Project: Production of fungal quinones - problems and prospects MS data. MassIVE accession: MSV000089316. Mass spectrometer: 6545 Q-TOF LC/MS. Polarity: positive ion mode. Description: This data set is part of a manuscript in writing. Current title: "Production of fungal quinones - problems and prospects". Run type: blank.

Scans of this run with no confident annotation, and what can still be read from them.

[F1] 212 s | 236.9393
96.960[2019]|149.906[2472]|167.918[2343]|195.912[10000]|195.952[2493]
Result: Likely inorganic or metal-containing ion. A better scan would help confirm this.

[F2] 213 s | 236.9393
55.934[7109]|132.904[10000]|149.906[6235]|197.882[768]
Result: Likely inorganic or metal-containing ion.

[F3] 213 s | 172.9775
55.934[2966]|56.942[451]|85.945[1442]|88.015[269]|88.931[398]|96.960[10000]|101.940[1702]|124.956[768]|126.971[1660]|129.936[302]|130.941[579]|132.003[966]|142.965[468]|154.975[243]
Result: Likely inorganic or metal-containing ion.

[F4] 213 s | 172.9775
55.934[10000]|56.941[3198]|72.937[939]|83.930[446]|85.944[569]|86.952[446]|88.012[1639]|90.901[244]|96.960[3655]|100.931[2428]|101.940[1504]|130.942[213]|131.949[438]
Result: Likely inorganic or metal-containing ion.

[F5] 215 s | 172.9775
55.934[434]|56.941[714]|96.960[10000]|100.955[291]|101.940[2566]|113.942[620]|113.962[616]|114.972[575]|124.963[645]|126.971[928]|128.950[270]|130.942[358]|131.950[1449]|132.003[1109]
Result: Likely inorganic or metal-containing ion.

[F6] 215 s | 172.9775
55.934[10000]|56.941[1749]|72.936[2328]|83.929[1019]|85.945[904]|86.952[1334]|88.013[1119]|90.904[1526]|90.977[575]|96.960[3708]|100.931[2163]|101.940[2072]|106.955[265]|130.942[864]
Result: Likely inorganic or metal-containing ion.

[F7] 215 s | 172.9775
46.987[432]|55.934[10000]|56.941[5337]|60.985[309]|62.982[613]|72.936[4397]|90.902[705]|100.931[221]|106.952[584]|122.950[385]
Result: Likely inorganic or metal-containing ion.

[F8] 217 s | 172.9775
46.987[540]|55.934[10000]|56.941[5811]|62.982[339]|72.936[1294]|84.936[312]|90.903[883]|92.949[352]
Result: Likely inorganic or metal-containing ion.

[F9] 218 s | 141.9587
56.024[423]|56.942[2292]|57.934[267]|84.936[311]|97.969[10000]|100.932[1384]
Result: Likely inorganic or metal-containing ion.

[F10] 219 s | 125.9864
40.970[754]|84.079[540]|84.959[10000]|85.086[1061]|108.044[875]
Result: Likely inorganic or metal-containing ion. A better scan would help confirm this.

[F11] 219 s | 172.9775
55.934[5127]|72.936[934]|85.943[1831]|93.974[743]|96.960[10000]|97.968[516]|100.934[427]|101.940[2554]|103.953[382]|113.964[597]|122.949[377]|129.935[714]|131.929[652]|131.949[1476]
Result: Likely inorganic or metal-containing ion.

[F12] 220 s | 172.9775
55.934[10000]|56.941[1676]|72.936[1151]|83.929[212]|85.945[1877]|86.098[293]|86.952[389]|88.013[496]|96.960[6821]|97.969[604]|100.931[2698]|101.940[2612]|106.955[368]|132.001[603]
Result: Likely inorganic or metal-containing ion.

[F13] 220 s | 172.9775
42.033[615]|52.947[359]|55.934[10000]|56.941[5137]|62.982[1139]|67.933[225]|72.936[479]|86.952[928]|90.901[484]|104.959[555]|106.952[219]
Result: Likely inorganic or metal-containing ion.

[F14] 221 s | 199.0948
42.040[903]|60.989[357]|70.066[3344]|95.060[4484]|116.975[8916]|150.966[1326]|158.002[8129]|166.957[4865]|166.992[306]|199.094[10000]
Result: Unknown.

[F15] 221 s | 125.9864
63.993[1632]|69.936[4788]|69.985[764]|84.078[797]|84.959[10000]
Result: Reads as calcium adduct ion (CaC3H4NO2+). A better scan would help confirm this.
